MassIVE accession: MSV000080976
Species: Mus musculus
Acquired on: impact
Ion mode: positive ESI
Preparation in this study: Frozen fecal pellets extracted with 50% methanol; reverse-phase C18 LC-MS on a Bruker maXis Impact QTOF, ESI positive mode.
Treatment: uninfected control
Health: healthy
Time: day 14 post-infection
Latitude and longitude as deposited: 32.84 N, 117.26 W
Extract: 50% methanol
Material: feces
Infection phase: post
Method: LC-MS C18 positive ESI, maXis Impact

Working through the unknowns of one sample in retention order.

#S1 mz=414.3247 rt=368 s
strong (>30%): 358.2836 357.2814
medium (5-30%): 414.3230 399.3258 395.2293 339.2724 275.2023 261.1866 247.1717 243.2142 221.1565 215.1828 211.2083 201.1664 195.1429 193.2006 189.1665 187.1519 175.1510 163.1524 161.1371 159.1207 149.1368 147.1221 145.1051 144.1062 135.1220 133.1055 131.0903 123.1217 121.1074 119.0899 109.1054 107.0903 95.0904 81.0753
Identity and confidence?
Tentative composition C23H44NO5+. This spectrum alone may not be enough to confirm it. Much of the strong signal is not assigned to this ion.

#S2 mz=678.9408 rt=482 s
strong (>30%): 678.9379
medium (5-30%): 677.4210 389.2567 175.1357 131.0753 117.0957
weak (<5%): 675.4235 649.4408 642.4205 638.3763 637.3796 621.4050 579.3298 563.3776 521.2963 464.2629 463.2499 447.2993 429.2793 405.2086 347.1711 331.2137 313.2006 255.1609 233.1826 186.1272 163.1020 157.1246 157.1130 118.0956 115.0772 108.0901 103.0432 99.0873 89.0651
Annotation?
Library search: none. Formula: undetermined.

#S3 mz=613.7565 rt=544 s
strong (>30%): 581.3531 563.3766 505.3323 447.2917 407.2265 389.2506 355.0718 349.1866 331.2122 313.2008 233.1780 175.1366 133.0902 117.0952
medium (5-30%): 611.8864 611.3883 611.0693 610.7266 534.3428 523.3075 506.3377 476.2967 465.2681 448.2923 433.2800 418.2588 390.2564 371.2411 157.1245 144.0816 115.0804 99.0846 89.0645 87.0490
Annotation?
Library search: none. Formula: undetermined.

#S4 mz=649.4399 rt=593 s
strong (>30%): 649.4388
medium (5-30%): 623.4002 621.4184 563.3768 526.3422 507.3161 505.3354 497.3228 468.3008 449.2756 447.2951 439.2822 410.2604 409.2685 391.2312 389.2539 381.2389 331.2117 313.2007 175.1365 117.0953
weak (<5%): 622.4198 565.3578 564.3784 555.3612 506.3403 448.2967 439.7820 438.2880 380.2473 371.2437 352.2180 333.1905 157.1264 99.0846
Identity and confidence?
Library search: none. Formula: undetermined.
